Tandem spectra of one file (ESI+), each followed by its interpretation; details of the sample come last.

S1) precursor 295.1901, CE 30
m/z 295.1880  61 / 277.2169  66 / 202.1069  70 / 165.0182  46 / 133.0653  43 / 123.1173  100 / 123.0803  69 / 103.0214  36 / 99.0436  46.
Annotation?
Tentative composition C17H27O4+. Estimated probability 0.54. The spectrum may be mixed. Retention time: 87 s.
Peaks:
  99.0436 C5H7O2+
  123.0803 C8H11O+
  123.1173 C9H15+
  133.0653 C9H9O+
  295.1880 C17H27O4+ (precursor)

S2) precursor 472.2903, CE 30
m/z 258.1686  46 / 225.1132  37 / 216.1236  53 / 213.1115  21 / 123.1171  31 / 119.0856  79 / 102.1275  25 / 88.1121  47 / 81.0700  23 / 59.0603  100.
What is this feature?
Tentative composition C24H42NO8+. The call may need more than this one scan. Estimated probability 0.68. The spectrum may be mixed. Retention time: 91 s.
Peaks:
  81.0700 C6H9+
  119.0856 C9H11+
  123.1171 C9H15+
  213.1115 C11H17O4+
  216.1236 C10H18NO4+
  258.1686 C13H24NO4+

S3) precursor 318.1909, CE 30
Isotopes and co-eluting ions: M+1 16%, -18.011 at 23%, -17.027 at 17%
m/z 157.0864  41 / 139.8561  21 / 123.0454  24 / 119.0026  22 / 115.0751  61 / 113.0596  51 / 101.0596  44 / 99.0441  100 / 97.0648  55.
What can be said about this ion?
C15H28NO6+; most likely C15H24O6 as [M+NH4]+. No structure assigned. Estimated probability 0.89. Retention time: 88 s.
Peaks:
  97.0648 C6H9O+
  99.0441 C5H7O2+
  101.0596 C5H9O2+
  113.0596 C6H9O2+
  115.0751 C6H11O2+
  157.0864 C8H13O3+

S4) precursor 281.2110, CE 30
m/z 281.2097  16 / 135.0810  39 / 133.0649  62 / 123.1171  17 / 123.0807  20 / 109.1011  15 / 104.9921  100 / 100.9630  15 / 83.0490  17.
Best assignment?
C17H29O3+; most likely C17H28O3 as [M+H]+. No structure assigned. Estimated probability 0.80. The spectrum may be mixed. Retention time: 91 s.
Peaks:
  83.0490 C5H7O+
  109.1011 C8H13+
  123.0807 C8H11O+
  123.1171 C9H15+
  133.0649 C9H9O+
  135.0810 C9H11O+
  281.2097 C17H29O3+ (precursor)

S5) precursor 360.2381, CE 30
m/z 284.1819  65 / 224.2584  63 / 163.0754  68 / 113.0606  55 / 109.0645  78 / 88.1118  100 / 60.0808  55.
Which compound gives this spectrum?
Tentative composition C18H34NO6+. A better scan would help confirm this. Estimated probability 0.77. The spectrum may be mixed. Retention time: 91 s.
Peaks:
  60.0808 C3H10N+
  88.1118 C5H14N+
  109.0645 C7H9O+
  163.0754 C10H11O2+

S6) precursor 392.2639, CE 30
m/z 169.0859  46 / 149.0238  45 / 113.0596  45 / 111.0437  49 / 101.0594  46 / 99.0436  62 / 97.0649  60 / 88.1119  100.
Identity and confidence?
Tentative composition C19H38NO7+. Estimated probability 0.51. The spectrum may be mixed. Retention time: 87 s.
Peaks:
  88.1119 C5H14N+
  97.0649 C6H9O+
  99.0436 C5H7O2+
  101.0594 C5H9O2+
  111.0437 C6H7O2+
  113.0596 C6H9O2+
  149.0238 C8H5O3+
  169.0859 C9H13O3+

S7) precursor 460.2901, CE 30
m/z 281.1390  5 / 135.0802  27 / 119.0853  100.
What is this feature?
Tentative composition C23H42NO8+. The call may need more than this one scan. Estimated probability 0.53. The spectrum may be mixed. Retention time: 92 s.
Peaks:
  119.0853 C9H11+
  135.0802 C9H11O+

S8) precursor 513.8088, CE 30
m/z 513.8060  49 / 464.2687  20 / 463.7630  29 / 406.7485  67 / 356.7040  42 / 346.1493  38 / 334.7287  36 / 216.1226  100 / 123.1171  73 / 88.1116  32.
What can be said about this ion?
Fragments with one fitting formula: 123.1171 C9H15+, 88.1116 C5H14N+. No formula scored well. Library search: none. The spectrum may be mixed. Retention time: 90 s.

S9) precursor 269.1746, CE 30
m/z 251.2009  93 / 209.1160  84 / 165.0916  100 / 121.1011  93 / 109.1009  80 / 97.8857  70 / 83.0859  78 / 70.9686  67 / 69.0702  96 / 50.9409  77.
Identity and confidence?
Tentative composition C15H25O4+. Estimated probability 0.79. The spectrum may be mixed. Retention time: 92 s.
Peaks:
  69.0702 C5H9+
  83.0859 C6H11+
  109.1009 C8H13+
  121.1011 C9H13+
  165.0916 C10H13O2+
  209.1160 C12H17O3+

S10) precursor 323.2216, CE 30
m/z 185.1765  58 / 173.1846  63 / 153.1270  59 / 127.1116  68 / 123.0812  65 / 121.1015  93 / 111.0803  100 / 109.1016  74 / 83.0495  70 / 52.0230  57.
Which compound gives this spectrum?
Tentative composition C19H31O4+. Estimated probability 0.59. The spectrum may be mixed. Retention time: 92 s.
Peaks:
  83.0495 C5H7O+
  109.1016 C8H13+
  111.0803 C7H11O+
  121.1015 C9H13+
  123.0812 C8H11O+
  127.1116 C8H15O+
  153.1270 C10H17O+

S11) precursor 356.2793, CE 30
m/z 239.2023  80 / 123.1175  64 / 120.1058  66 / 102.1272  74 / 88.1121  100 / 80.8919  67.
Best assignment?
Tentative composition C20H38NO4+. Estimated probability 0.82. The spectrum may be mixed. Retention time: 87 s.
Peaks:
  88.1121 C5H14N+
  102.1272 C6H16N+
  123.1175 C9H15+

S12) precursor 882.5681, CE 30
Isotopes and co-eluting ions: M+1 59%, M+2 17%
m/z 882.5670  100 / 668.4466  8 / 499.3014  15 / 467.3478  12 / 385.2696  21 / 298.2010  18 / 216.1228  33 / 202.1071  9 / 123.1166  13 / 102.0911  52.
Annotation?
Fragments with one fitting formula: 123.1166 C9H15+, 102.0911 C5H12NO+. No formula scored well. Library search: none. Retention time: 91 s.

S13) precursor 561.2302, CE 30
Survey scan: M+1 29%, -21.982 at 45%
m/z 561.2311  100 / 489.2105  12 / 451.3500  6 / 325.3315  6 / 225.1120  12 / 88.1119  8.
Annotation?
Tentative composition C27H38NaO11+. Estimated probability 0.61. Retention time: 88 s.
Peaks:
  225.1120 C12H17O4+
  489.2105 C26H33O9+
  561.2311 C27H38NaO11+ (precursor)

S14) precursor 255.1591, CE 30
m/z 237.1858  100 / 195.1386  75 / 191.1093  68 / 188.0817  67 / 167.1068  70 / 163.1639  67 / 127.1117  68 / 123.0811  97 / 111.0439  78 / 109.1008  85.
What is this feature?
Tentative composition C14H23O4+. A better scan would help confirm this. Estimated probability 0.76. The spectrum may be mixed. Retention time: 91 s.
Peaks:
  109.1008 C8H13+
  111.0439 C6H7O2+
  123.0811 C8H11O+
  127.1117 C8H15O+
  167.1068 C10H15O2+
  195.1386 C12H19O2+

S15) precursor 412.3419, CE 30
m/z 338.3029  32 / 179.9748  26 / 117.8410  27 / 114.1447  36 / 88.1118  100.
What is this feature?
Composition C24H46NO4+; not identified further. The spectrum may be mixed. Retention time: 92 s.

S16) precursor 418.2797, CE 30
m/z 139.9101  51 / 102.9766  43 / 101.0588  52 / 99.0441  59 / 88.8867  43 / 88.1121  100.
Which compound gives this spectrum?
Tentative composition C21H40NO7+. A better scan would help confirm this. Estimated probability 0.73. The spectrum may be mixed. Retention time: 91 s.
Peaks:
  88.1121 C5H14N+
  99.0441 C5H7O2+
  101.0588 C5H9O2+

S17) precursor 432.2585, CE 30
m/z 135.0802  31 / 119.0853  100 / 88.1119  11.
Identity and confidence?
Tentative composition C21H38NO8+. The call may need more than this one scan. Estimated probability 0.51. The spectrum may be mixed. Retention time: 92 s.
Peaks:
  119.0853 C9H11+
  135.0802 C9H11O+

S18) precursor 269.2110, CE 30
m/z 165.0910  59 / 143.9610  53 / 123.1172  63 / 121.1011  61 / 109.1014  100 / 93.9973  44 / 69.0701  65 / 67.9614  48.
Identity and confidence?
Tentative composition C16H29O3+. Estimated probability 0.65. The spectrum may be mixed. Retention time: 87 s.
Peaks:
  69.0701 C5H9+
  109.1014 C8H13+
  121.1011 C9H13+
  123.1172 C9H15+

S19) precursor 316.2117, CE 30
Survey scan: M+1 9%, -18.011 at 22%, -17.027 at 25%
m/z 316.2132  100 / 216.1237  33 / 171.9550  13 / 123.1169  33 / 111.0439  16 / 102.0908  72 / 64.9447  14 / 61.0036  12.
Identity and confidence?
[M+H]+ of C16H29NO5; best candidate, uncertain: COC(=O)CCC(=O)OCCN1C(C)(C)CC(O)CC1(C)C. Estimated probability 0.63. Retention time: 90 s.
Structure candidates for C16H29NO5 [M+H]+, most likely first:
  COC(=O)CCC(=O)OCCN1C(C)(C)CC(O)CC1(C)C: 0.63
  other: 0.37
Peaks:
  102.0908 C5H12NO+
  111.0439 C6H7O2+
  123.1169 C9H15+
  316.2132 C16H30NO5+ (precursor)

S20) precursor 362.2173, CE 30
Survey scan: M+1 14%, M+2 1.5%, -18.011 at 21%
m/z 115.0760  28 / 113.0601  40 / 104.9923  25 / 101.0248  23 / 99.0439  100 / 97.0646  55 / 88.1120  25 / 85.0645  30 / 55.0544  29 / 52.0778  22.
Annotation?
Tentative composition C17H32NO7+. Estimated probability 0.55. Retention time: 91 s.
Peaks:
  55.0544 C4H7+
  85.0645 C5H9O+
  97.0646 C6H9O+
  99.0439 C5H7O2+
  113.0601 C6H9O2+
  115.0760 C6H11O2+

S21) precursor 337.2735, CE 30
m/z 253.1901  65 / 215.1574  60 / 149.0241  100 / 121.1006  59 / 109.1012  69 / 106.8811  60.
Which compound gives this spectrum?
Tentative composition C21H37O3+. A better scan would help confirm this. The spectrum may be mixed. Retention time: 89 s.

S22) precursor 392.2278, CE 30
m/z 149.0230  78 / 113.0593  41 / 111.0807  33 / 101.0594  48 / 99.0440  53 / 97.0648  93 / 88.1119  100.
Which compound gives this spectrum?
Tentative composition C18H34NO8+. Estimated probability 0.81. The spectrum may be mixed. Retention time: 88 s.
Peaks:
  88.1119 C5H14N+
  97.0648 C6H9O+
  99.0440 C5H7O2+
  101.0594 C5H9O2+
  111.0807 C7H11O+
  113.0593 C6H9O2+
  149.0230 C8H5O3+

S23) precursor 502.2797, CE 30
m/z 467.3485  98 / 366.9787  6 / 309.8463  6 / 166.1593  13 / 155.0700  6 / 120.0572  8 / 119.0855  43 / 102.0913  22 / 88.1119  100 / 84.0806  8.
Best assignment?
Fragments with one fitting formula: 155.0700 C8H11O3+, 119.0855 C9H11+, 102.0913 C5H12NO+, 88.1119 C5H14N+, 84.0806 C5H10N+. No formula scored well. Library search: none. The spectrum may be mixed. Retention time: 87 s.

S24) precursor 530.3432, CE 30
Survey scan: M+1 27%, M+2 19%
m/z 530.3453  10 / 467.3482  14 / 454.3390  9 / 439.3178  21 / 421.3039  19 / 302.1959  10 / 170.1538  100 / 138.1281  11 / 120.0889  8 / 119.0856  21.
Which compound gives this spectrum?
Fragments with one fitting formula: 170.1538 C10H20NO+, 119.0856 C9H11+. Tentative formulas, best first: C26H48N3O8+ (score 0.11, explains 68%). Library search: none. Retention time: 88 s.

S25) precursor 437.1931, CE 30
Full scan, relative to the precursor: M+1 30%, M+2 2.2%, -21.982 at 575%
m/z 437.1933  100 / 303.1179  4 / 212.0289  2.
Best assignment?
Tentative composition C24H30NaO6+. A better scan would help confirm this. Retention time: 88 s.

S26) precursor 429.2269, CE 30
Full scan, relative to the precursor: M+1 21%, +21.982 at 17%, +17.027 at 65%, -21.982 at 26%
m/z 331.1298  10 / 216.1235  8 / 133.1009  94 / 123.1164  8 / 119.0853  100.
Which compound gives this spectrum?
Tentative composition C25H33O6+. Estimated probability 0.66. Retention time: 88 s.
Peaks:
  119.0853 C9H11+
  123.1164 C9H15+
  133.1009 C10H13+

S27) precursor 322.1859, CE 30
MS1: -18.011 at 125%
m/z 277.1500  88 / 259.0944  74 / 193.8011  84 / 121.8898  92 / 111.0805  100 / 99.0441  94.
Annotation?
Tentative composition C14H28NO7+. Another ion of the same compound would help confirm this. Retention time: 90 s.

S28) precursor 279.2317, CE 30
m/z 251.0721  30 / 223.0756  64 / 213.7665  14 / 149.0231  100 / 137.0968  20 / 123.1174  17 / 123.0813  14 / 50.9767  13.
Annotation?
Composition C18H31O2+; not identified further. A better scan would help confirm this. Some main peaks are unassigned, so the spectrum may be mixed. The spectrum may be mixed. Retention time: 87 s.

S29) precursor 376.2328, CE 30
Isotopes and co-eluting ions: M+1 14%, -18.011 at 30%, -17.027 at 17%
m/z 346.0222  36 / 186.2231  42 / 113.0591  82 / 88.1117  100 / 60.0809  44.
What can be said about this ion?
Tentative composition C18H34NO7+. Estimated probability 0.54. Retention time: 91 s.
Peaks:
  60.0809 C3H10N+
  88.1117 C5H14N+
  113.0591 C6H9O2+

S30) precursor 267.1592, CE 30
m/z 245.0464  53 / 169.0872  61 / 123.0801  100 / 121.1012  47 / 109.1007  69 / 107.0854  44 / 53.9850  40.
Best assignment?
Tentative composition C15H23O4+. Estimated probability 0.68. The spectrum may be mixed. Retention time: 92 s.
Peaks:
  107.0854 C8H11+
  109.1007 C8H13+
  121.1012 C9H13+
  123.0801 C8H11O+

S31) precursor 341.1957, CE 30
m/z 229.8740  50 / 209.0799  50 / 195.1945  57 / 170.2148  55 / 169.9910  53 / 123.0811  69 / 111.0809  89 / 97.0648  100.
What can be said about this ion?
Tentative composition C18H29O6+. Estimated probability 0.65. The spectrum may be mixed. Retention time: 91 s.
Peaks:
  97.0648 C6H9O+
  111.0809 C7H11O+
  123.0811 C8H11O+
  209.0799 C11H13O4+

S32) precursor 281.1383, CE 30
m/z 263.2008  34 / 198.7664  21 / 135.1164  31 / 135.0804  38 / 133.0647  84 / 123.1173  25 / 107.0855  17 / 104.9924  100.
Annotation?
Tentative composition C15H21O5+. Estimated probability 0.81. The spectrum may be mixed. Retention time: 88 s.
Structure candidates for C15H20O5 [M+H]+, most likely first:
  Phaseic acid, CC(C=CC1(O)C2(C)COC1(C)CC(=O)C2)=CC(=O)O: 0.20
  other: 0.80
Peaks:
  107.0855 C8H11+
  123.1173 C9H15+
  133.0647 C9H9O+
  135.0804 C9H11O+
  135.1164 C10H15+

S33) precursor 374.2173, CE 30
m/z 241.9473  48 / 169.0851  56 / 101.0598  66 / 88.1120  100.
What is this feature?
Tentative composition C18H32NO7+. Estimated probability 0.54. The spectrum may be mixed. Retention time: 90 s.
Peaks:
  88.1120 C5H14N+
  101.0598 C5H9O2+
  169.0851 C9H13O3+

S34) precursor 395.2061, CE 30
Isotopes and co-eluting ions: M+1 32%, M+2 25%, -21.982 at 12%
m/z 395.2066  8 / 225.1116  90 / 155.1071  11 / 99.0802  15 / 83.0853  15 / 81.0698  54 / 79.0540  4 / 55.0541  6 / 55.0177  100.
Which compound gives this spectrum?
Tentative composition C21H31O7+. Estimated probability 0.85. Retention time: 91 s.
Peaks:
  55.0177 C3H3O+
  55.0541 C4H7+
  79.0540 C6H7+
  81.0698 C6H9+
  83.0853 C6H11+
  99.0802 C6H11O+
  155.1071 C9H15O2+
  225.1116 C12H17O4+
  395.2066 C21H31O7+ (precursor)

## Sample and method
Sample origin: Caenorhabditis elegans
Mass spectrometer: Thermo Orbitrap ID-X Tribrid
Study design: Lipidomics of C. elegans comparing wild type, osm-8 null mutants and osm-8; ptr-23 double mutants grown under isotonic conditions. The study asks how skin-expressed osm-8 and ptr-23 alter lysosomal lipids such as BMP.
Method: positive mode lipidomics, C18
Genotype: osm-8(dr170) mutant
Medium: NGM plates with OP50, 51 mM NaCl
Time: day 1 adult
Material: whole worms (day 1 adults)
Title: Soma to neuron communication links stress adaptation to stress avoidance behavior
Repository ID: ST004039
